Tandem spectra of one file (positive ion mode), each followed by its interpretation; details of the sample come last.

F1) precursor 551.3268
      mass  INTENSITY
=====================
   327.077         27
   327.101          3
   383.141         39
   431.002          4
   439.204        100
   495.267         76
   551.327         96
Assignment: [M+H]+ of C34H47O4P; best candidate, uncertain: bis(2,4-ditert-butylphenyl) phenyl phosphate, CC(C)(C)c1ccc(OP(=O)(Oc2ccccc2)Oc2ccc(C(C)(C)C)cc2C(C)(C)C)c(C(C)(C)C)c1. Class: Organic phosphoric acids and derivatives. Estimated probability 0.55. Elutes at 5.7 min.
Peak formulas, by exact mass: 551.327: C34H48O4P+ precursor; 495.267: C30H40O4P+; 439.204: C26H32O4P+; 383.141: C22H24O4P+; 327.077: C18H16O4P+
Ranked candidates for C34H47O4P [M+H]+: bis(2,4-ditert-butylphenyl) phenyl phosphate, CC(C)(C)c1ccc(OP(=O)(Oc2ccccc2)Oc2ccc(C(C)(C)C)cc2C(C)(C)C)c(C(C)(C)C)c1: 55%; none of these: 45%

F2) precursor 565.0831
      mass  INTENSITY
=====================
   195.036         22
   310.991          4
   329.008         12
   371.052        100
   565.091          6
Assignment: Ranked ion formulas (unconfirmed): C19H28NaO14P2+ (score 0.15, explains 96%). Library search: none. Elutes at 5.7 min.

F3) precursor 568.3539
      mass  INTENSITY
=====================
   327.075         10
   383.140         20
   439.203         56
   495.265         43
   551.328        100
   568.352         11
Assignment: C34H51NO4P+; most likely C34H47O4P as [M+NH4]+. No structure assigned. Estimated probability 0.90. Elutes at 5.7 min.
Peak formulas, by exact mass: 568.352: C34H51NO4P+ precursor; 551.328: C34H48O4P+; 495.265: C30H40O4P+; 439.203: C26H32O4P+; 383.140: C22H24O4P+
Ranked candidates for C34H47O4P [M+NH4]+: bis(2,4-ditert-butylphenyl) phenyl phosphate, CC(C)(C)c1ccc(OP(=O)(Oc2ccccc2)Oc2ccc(C(C)(C)C)cc2C(C)(C)C)c(C(C)(C)C)c1: 22%; CC(C)(C)c1ccc(OP(=O)(Oc2ccc(C(C)(C)C)cc2)Oc2ccc(C(C)(C)C)cc2C(C)(C)C)cc1 (in silico): 12%; none of these: 66%

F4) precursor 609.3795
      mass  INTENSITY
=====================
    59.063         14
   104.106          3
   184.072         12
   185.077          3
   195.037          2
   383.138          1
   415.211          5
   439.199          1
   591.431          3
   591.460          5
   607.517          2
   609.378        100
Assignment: Tentative composition C36H54N2O4P+. Another ion of the same compound would help confirm this. Elutes at 5.7 min.

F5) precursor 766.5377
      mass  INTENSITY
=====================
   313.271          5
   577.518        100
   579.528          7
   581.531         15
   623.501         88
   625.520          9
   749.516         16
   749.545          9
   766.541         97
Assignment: Tentative composition C43H77NO8P+. Estimated probability 0.65. Elutes at 5.7 min.
Peak formulas, by exact mass: 766.541: C43H77NO8P+ precursor; 749.516: C43H74O8P+; 625.520: C41H69O4+; 581.531: C40H69O2+; 577.518: C37H69O4+

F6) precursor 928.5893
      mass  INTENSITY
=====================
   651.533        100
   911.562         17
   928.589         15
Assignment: Tentatively the lipid PI 40:6 (C49H83O13P, [M+NH4]+). Estimated probability 0.58. Elutes at 5.8 min.
Peak formulas, by exact mass: 928.589: C49H87NO13P+ precursor; 911.562: C49H84O13P+

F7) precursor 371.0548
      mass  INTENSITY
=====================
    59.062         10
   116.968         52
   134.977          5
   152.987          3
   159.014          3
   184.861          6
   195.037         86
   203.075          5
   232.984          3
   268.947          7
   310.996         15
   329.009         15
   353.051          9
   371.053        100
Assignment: Reads as metal adduct ion. Estimated probability 0.78. Elutes at 5.8 min.

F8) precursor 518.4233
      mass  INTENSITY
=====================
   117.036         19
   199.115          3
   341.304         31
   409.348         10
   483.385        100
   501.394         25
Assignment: Ranked ion formulas (unconfirmed): C29H60NO4S+ (score 0.56, explains 69%). If C29H60NO4S+: assigned ions: 483.385 C29H55O3S+, 341.304 C21H41O3+, 117.036 C5H9OS+. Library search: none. Elutes at 5.8 min.

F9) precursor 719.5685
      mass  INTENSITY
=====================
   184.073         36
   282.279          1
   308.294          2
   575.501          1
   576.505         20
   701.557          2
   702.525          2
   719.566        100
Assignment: Tentative composition C39H80N2O7P+. Estimated probability 0.65. Elutes at 5.8 min.
Peak formulas, by exact mass: 719.566: C39H80N2O7P+ precursor; 701.557: C39H78N2O6P+; 308.294: C20H38NO+; 184.073: C5H15NO4P+

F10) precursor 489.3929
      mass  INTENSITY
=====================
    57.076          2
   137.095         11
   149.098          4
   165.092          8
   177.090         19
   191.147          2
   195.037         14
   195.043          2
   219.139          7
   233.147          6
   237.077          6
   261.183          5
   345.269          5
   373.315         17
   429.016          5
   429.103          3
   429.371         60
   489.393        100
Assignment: Tentative composition C31H53O4+. A better scan would help confirm this. Estimated probability 0.83. Elutes at 5.8 min.
Peak formulas, by exact mass: 489.393: C31H53O4+ precursor; 429.371: C29H49O2+; 219.139: C14H19O2+; 177.090: C11H13O2+; 165.092: C10H13O2+

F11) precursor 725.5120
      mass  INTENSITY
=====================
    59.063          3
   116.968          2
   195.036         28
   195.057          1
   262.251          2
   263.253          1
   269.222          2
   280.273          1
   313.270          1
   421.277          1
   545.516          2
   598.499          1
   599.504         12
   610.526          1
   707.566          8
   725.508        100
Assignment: C41H74O8P+; most likely C41H73O8P as [M+H]+. No structure assigned. Estimated probability 0.72. Elutes at 5.8 min.
Peak formulas, by exact mass: 725.508: C41H74O8P+ precursor; 599.504: C39H67O4+; 545.516: C33H69O5+
Ranked candidates for C41H73O8P [M+H]+: CCCCCC=CCC=CCC=CCC=CCCCC(=O)OC(COC(=O)CCCCCCCCCCCCCCC)COP(=O)(O)OCC: 46%; CCCCCC=CCC=CCCCCCCCC(=O)OCC(COP(=O)(O)OCC)OC(=O)CCCCCCCC=CCC=CCCCCC: 11%; none of these: 43%

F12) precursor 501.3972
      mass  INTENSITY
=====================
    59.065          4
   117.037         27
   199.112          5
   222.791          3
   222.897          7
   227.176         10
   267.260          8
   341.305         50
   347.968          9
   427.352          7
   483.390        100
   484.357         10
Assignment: Neutral losses: H2O to 483.390. Ranked ion formulas (unconfirmed): C29H57O4S+ (score 0.26, explains 54%). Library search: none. Elutes at 5.9 min.

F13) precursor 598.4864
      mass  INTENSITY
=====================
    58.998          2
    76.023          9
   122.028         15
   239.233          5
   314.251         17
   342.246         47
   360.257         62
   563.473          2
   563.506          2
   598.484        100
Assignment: Tentative composition C35H68NO4S+. Class: Carboxylic acids and derivatives. Estimated probability 0.66. Elutes at 5.9 min.
Peak formulas, by exact mass: 598.484: C35H68NO4S+ precursor; 360.257: C19H38NO3S+; 342.246: C19H36NO2S+; 314.251: C18H36NOS+; 122.028: C3H8NO2S+; 76.023: C2H6NS+
Ranked candidates for C35H67NO4S [M+H]+: 2-[di(hexadecanoyl)amino]-3-sulfanylpropanoic acid, CCCCCCCCCCCCCCCC(=O)N(C(=O)CCCCCCCCCCCCCCC)C(CS)C(=O)O: 24%; 2-(hexadecanoylamino)-3-hexadecanoylsulfanylpropanoic acid, CCCCCCCCCCCCCCCC(=O)NC(CSC(=O)CCCCCCCCCCCCCCC)C(=O)O: 13%; none of these: 63%

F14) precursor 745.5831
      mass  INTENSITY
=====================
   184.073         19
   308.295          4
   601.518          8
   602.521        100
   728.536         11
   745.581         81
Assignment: Ranked ion formulas (unconfirmed): C41H82N2O7P+ (score 0.19, explains 81%). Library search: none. Elutes at 5.9 min.

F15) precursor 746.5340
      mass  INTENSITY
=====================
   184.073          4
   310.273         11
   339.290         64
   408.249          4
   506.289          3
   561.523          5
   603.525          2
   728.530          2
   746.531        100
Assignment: Tentatively the lipid PS O-34:2 (C40H76NO9P, [M+H]+). Estimated probability 0.53. Elutes at 6.0 min.
Peak formulas, by exact mass: 746.531: C40H77NO9P+ precursor; 561.523: C37H69O3+; 506.289: C24H45NO8P+; 408.249: C19H39NO6P+; 339.290: C21H39O3+; 310.273: C19H36NO2+; 184.073: C5H15NO4P+

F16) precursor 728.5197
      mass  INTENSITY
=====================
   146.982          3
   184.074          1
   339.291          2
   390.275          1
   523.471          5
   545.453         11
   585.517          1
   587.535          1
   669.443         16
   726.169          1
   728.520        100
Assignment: C38H76NNaO8P+; most likely C38H76NO8P as [M+Na]+. No structure assigned. Class: Glycerophospholipids. Estimated probability 0.85. Elutes at 6.2 min.
Peak formulas, by exact mass: 728.520: C38H76NNaO8P+ precursor; 669.443: C35H67NaO8P+; 587.535: C37H72NaO3+; 545.453: C33H62NaO4+; 339.291: C21H39O3+; 146.982: C2H5NaO4P+

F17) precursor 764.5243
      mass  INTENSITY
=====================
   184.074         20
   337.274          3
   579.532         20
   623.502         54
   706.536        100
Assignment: The ion is C43H75NO8P+. Elutes at 6.2 min.

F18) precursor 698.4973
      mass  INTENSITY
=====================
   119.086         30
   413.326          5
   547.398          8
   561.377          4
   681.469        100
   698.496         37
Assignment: Tentative composition C42H68NO7+. Elutes at 6.2 min.

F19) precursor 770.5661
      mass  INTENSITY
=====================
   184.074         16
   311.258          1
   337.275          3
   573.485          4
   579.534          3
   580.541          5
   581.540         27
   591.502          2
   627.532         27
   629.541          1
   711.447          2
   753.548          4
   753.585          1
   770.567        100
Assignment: Tentative composition C43H81NO8P+. Estimated probability 0.86. Elutes at 6.3 min.
Peak formulas, by exact mass: 770.567: C43H81NO8P+ precursor; 753.548: C43H78O8P+; 579.534: C37H71O4+; 337.275: C21H37O3+; 311.258: C19H35O3+; 184.074: C5H15NO4P+

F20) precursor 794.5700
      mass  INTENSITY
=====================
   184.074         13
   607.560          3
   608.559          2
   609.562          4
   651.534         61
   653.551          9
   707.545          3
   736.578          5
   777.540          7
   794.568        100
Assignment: The ion is C45H81NO8P+. A better scan would help confirm this. Estimated probability 0.90. Elutes at 6.3 min.
Peak formulas, by exact mass: 794.568: C45H81NO8P+ precursor; 777.540: C45H78O8P+; 653.551: C43H73O4+; 609.562: C42H73O2+; 184.074: C5H15NO4P+

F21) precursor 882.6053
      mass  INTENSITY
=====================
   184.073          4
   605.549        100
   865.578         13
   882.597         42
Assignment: C45H89NO13P+; most likely C45H85O13P as [M+NH4]+. No structure assigned. Class: Glycerophospholipids. A better scan would help confirm this. Estimated probability 0.86. Elutes at 6.3 min.
Peak formulas, by exact mass: 865.578: C45H86O13P+; 605.549: C39H73O4+

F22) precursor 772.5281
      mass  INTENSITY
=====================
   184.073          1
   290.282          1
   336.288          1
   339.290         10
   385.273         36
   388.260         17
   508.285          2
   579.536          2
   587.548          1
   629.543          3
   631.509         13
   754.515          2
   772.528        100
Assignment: Probably PE O-40:9, C45H74NO7P, as [M+H]+. Estimated probability 0.72. Elutes at 6.3 min.
Peak formulas, by exact mass: 772.528: C45H75NO7P+ precursor; 754.515: C45H73NO6P+; 631.509: C43H67O3+; 579.536: C37H71O4+; 508.285: C27H43NO6P+; 388.260: C20H39NO4P+; 339.290: C21H39O3+

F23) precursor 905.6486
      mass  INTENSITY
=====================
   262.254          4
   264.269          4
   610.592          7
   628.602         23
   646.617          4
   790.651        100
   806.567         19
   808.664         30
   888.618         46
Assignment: Tentatively the lipid SHexCer 42:3;O2 (C48H89NO11S, [M+NH4]+). Estimated probability 0.54. Elutes at 6.3 min.
Peak formulas, by exact mass: 808.664: C48H90NO8+; 646.617: C42H80NO3+; 628.602: C42H78NO2+; 610.592: C42H76NO+; 262.254: C18H32N+

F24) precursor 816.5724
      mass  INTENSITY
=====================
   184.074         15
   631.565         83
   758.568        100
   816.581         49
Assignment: C44H83NO10P+; most likely C44H82NO10P as [M+H]+. No structure assigned. Class: Glycerophospholipids. Estimated probability 0.72. Elutes at 6.4 min.
Peak formulas, by exact mass: 816.581: C44H83NO10P+ precursor; 758.568: C42H81NO8P+; 631.565: C41H75O4+; 184.074: C5H15NO4P+

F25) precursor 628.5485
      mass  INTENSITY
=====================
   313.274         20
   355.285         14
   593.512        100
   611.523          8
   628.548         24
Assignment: Tentative composition C37H74NO6+. Elutes at 6.6 min.
Peak formulas, by exact mass: 628.548: C37H74NO6+ precursor; 611.523: C37H71O6+; 593.512: C37H69O5+; 355.285: C21H39O4+; 313.274: C19H37O3+

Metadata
Organism or sample type: Mus musculus
This injection: time: 36 weeks of age; method: QTOF positive mode; material: sciatic nerve; treatment: high-fat diet (54% kcal lard); strain: BTBR; genotype: ob/+ heterozygote
Title: Metabolomics Workbench ST000780 - GNPS - High fat diet and sciatic nerves functions
Accession: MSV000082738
